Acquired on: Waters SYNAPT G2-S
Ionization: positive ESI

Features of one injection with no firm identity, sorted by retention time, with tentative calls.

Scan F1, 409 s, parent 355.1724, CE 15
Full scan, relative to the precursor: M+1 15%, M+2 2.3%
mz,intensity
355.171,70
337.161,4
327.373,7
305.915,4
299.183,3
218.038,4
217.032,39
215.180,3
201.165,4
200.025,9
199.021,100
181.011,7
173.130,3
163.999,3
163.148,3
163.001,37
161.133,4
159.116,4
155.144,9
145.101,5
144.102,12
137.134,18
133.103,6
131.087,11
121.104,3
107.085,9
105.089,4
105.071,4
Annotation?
C16H28NaO7+; most likely C16H28O7 as [M+Na]+. No structure assigned. Confidence 0.84.
Candidates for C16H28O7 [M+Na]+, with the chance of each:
- CC1CCC(C(C)C)C(OC2OC(C(=O)O)C(O)C(O)C2O)C1, p=0.32
- other, p=0.68
Peaks:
- 355.171 = C16H28NaO7+ (precursor)
- 337.161 = C16H26NaO6+
- 217.032 = C6H10NaO7+
- 199.021 = C6H8NaO6+
- 181.011 = C6H6NaO5+
- 161.133 = C12H17+
- 155.144 = C10H19O+
- 145.101 = C11H13+
- 137.134 = C10H17+
- 131.087 = C10H11+
- 107.085 = C8H11+

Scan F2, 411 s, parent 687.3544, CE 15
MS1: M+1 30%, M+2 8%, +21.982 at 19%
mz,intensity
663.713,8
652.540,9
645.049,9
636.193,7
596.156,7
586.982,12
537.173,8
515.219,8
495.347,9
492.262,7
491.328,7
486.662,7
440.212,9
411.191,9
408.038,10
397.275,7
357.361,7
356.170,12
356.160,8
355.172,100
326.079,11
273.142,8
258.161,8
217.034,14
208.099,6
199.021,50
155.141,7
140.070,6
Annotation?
Best ion formula, uncertain: C32H56NaO14+. A better scan would help confirm this. Confidence 0.84.
Peaks:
- 397.275 = C24H38NaO3+
- 199.021 = C6H8NaO6+

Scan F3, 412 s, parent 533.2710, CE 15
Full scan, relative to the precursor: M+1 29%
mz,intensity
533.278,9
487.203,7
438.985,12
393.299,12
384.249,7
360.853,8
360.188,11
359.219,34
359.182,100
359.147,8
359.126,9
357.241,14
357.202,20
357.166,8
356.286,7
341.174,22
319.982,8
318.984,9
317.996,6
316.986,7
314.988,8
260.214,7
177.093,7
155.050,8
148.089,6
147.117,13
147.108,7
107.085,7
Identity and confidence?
Losses from the precursor: C6H8O6 to 357.241. Low-mass fragments fit 147.117 C11H15+.

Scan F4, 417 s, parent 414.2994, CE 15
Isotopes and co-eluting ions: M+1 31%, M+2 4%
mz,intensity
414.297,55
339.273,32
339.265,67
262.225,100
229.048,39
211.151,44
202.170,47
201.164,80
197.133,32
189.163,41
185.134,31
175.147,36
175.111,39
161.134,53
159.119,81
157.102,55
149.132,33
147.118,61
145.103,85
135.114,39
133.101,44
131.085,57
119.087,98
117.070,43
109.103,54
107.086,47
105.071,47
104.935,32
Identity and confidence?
Composition C26H40NO3+; not identified further. Confidence 1.00.
Peaks:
- 414.297 = C26H40NO3+ (precursor)
- 201.164 = C15H21+
- 197.133 = C15H17+
- 189.163 = C14H21+
- 185.134 = C14H17+
- 175.147 = C13H19+
- 175.111 = C12H15O+
- 161.134 = C12H17+
- 157.102 = C12H13+
- 149.132 = C11H17+
- 145.103 = C11H13+
- 133.101 = C10H13+
- 131.085 = C10H11+
- 119.087 = C9H11+
- 117.070 = C9H9+
- 109.103 = C8H13+
- 107.086 = C8H11+
- 105.071 = C8H9+

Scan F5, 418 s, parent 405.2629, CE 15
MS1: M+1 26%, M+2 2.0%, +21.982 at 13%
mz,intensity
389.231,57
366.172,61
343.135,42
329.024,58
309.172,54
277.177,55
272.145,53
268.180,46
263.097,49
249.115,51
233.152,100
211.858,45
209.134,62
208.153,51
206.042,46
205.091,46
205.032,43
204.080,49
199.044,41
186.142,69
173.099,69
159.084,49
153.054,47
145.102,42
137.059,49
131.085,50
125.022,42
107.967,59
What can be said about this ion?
Best ion formula, uncertain: C24H37O5+. Some main peaks are unassigned, so the spectrum may be mixed.

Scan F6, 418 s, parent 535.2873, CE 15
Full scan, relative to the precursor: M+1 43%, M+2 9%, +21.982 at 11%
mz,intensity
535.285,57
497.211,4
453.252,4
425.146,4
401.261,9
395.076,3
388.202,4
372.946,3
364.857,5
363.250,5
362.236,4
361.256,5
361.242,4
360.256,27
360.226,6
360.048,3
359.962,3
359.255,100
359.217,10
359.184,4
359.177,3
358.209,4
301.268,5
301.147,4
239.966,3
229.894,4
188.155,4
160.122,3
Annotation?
Best ion formula, uncertain: C27H44NaO9+. Confidence 0.58.
Peaks:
- 535.285 = C27H44NaO9+ (precursor)
- 363.250 = C20H36NaO4+
- 359.255 = C21H36NaO3+
- 359.217 = C20H32NaO4+
- 359.184 = C19H28NaO5+

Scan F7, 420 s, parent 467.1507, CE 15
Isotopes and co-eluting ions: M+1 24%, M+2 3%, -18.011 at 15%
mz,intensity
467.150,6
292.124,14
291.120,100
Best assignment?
Best ion formula, uncertain: C20H28NaO11+. Confidence 0.63.
Peaks:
- 467.150 = C20H28NaO11+ (precursor)
- 291.120 = C14H20NaO5+

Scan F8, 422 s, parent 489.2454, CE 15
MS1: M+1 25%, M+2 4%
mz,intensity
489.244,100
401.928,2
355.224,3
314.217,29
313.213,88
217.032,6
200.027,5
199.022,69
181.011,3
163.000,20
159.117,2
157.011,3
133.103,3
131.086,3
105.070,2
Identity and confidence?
[M+Na]+ of C25H38O8; probably Androsterone glucuronide, CC12CCC3C(CCC4CC(OC5OC(C(=O)O)C(O)C(O)C5O)CCC43C)C1CCC2=O or a near isomer. Confidence 0.87.
Candidates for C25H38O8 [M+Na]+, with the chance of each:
- Androsterone glucuronide, CC12CCC3C(CCC4CC(OC5OC(C(=O)O)C(O)C(O)C5O)CCC43C)C1CCC2=O, p=0.87
- 5alpha-dihydrotestosterone 17-O-(beta-glucuronate), CC12CCC(=O)CC1CCC1C2CCC2(C)C(OC3OC(C(=O)O)C(O)C(O)C3O)CCC12, p=0.05
- other, p=0.08
Peaks:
- 489.244 = C25H38NaO8+ (precursor)
- 313.213 = C19H30NaO2+
- 217.032 = C6H10NaO7+
- 199.022 = C6H8NaO6+
- 163.000 = C6H4NaO4+

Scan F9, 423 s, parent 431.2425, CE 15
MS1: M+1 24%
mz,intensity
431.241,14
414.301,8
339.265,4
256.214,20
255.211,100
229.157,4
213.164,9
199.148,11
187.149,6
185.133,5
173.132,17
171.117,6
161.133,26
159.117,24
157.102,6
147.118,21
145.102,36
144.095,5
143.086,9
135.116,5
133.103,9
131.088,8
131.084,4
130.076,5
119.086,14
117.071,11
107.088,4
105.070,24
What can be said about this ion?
[M+H-2H2O]+ of C25H38O8; probably Androsterone glucuronide, CC12CCC3C(CCC4CC(OC5OC(C(=O)O)C(O)C(O)C5O)CCC43C)C1CCC2=O or a near isomer. Likely class: Steroids and steroid derivatives. Confidence 0.80.
Candidates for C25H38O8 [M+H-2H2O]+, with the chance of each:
- Androsterone glucuronide, CC12CCC3C(CCC4CC(OC5OC(C(=O)O)C(O)C(O)C5O)CCC43C)C1CCC2=O, p=0.80
- 5alpha-dihydrotestosterone 17-O-(beta-glucuronate), CC12CCC(=O)CC1CCC1C2CCC2(C)C(OC3OC(C(=O)O)C(O)C(O)C3O)CCC12, p=0.06
- other, p=0.14
Peaks:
- 431.241 = C25H35O6+ (precursor)
- 255.211 = C19H27+
- 229.157 = C16H21O+
- 213.164 = C16H21+
- 199.148 = C15H19+
- 187.149 = C14H19+
- 185.133 = C14H17+
- 173.132 = C13H17+
- 171.117 = C13H15+
- 161.133 = C12H17+
- 159.117 = C12H15+
- 157.102 = C12H13+
- 147.118 = C11H15+
- 145.102 = C11H13+
- 143.086 = C11H11+
- 135.116 = C10H15+
- 133.103 = C10H13+
- 119.086 = C9H11+
- 117.071 = C9H9+
- 105.070 = C8H9+

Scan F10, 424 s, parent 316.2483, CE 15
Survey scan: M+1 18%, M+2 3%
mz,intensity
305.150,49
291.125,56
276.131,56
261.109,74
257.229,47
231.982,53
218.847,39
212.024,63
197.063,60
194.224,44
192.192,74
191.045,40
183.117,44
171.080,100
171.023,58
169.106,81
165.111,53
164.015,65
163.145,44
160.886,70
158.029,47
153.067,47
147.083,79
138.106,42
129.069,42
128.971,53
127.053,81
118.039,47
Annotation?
Best ion formula, uncertain: C17H34NO4+. A better scan would help confirm this. Some main peaks are unassigned, so the spectrum may be mixed.

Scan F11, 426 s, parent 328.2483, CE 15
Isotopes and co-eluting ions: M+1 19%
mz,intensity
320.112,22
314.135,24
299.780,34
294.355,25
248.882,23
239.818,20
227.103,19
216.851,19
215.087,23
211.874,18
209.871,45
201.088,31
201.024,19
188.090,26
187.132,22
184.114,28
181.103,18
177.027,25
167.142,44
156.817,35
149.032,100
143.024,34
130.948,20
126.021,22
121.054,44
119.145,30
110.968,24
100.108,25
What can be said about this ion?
Best ion formula, uncertain: C18H34NO4+. A better scan would help confirm this. Some main peaks are unassigned, so the spectrum may be mixed.

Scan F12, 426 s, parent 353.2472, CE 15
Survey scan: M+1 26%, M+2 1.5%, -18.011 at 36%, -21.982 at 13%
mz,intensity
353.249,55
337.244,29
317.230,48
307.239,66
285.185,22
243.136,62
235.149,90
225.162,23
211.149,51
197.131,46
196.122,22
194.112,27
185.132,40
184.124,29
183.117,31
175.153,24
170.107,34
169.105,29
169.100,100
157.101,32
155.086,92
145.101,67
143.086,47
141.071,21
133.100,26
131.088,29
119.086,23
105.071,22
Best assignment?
Best ion formula, uncertain: C24H33O2+. Confidence 0.83.
Peaks:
- 353.249 = C24H33O2+ (precursor)
- 285.185 = C19H25O2+
- 243.136 = C16H19O2+
- 235.149 = C18H19+
- 225.162 = C17H21+
- 211.149 = C16H19+
- 197.131 = C15H17+
- 185.132 = C14H17+
- 183.117 = C14H15+
- 169.100 = C13H13+
- 157.101 = C12H13+
- 155.086 = C12H11+
- 145.101 = C11H13+
- 143.086 = C11H11+
- 141.071 = C11H9+
- 119.086 = C9H11+
- 105.071 = C8H9+

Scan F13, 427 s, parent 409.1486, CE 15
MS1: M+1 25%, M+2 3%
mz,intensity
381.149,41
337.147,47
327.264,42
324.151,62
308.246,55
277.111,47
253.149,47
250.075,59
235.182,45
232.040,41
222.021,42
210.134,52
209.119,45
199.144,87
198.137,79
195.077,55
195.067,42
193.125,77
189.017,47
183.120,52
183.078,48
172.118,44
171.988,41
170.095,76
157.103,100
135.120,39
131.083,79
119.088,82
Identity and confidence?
Best ion formula, uncertain: C20H25O9+. This ion alone may not settle the call. Some main peaks are unassigned, so the spectrum may be mixed.

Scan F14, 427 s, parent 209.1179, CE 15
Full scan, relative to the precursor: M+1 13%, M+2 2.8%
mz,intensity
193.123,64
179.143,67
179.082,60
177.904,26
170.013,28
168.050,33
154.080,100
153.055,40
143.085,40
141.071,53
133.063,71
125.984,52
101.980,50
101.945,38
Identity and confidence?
Best ion formula, uncertain: C12H17O3+. A better scan would help confirm this. Some main peaks are unassigned, so the spectrum may be mixed.

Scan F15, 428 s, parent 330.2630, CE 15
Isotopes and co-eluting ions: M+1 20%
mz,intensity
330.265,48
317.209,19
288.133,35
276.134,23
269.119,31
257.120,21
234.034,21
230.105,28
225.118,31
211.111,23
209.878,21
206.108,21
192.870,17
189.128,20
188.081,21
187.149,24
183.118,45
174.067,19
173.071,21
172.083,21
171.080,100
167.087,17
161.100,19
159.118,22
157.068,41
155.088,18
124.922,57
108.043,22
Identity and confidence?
Best ion formula, uncertain: C18H36NO4+. A better scan would help confirm this. Some main peaks are unassigned, so the spectrum may be mixed.

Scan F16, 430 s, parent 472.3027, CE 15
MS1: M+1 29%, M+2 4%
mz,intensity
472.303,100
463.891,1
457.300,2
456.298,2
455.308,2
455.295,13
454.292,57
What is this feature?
Best ion formula, uncertain: C26H43NNaO5+. A better scan would help confirm this. Confidence 0.72.
Peaks:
- 472.303 = C26H43NNaO5+ (precursor)
- 454.292 = C26H41NNaO4+

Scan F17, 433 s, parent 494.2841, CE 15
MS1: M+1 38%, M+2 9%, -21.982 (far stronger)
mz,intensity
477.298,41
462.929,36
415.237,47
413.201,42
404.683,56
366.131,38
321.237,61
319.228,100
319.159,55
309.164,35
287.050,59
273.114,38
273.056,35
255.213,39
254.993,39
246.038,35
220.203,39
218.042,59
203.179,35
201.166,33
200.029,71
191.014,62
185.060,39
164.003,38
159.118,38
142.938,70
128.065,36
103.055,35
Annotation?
Low-mass fragments fit 159.118 C12H15+, 103.055 C8H7+.

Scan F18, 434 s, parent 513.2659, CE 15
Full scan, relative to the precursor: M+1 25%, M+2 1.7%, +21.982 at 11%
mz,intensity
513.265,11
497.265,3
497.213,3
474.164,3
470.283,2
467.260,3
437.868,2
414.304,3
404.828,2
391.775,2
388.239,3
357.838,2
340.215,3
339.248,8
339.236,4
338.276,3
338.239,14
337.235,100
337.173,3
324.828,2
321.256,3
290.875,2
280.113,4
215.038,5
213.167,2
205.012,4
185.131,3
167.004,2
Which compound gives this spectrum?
C24H42NaO10+; most likely C24H42O10 as [M+Na]+. No structure assigned. Confidence 0.72.
Candidates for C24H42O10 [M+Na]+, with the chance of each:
- 10-Hydroxy-octadec-12Z-enoate-9-glucuronide, CCCCCC=CCC(O)C(CCCCCCCC(=O)O)OC1OC(C(=O)O)C(O)C(O)C1O, p=0.09
- 9-Hydroxy-10-O-glucuronoside-12Z-octadecenoate, CCCCCC=CCC(OC1OC(C(=O)O)C(O)C(O)C1O)C(O)CCCCCCCC(=O)O, p=0.07
- 12-Hydroxy-13-O-glucuronoside-octadec-9Z-enoate, CCCCCC(O)C(CC=CCCCCCCCC(=O)O)OC1OC(C(=O)O)C(O)C(O)C1O, p=0.06
- 12-O-Glucuronoside-13-hydroxyoctadec-9Z-enoate, CCCCCC(OC1OC(C(=O)O)C(O)C(O)C1O)C(O)CC=CCCCCCCCC(=O)O, p=0.06
- other, p=0.72
Peaks:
- 513.265 = C24H42NaO10+ (precursor)
- 339.236 = C16H35O7+
- 337.235 = C18H34NaO4+

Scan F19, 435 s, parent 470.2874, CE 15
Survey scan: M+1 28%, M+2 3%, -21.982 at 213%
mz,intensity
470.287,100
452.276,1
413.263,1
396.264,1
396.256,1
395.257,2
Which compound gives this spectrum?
Best ion formula, uncertain: C26H41NNaO5+. Confidence 0.84.
Peaks:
- 470.287 = C26H41NNaO5+ (precursor)
- 452.276 = C26H39NNaO4+
- 413.263 = C24H38NaO4+
- 396.256 = C25H34NO3+
- 395.257 = C24H36NaO3+
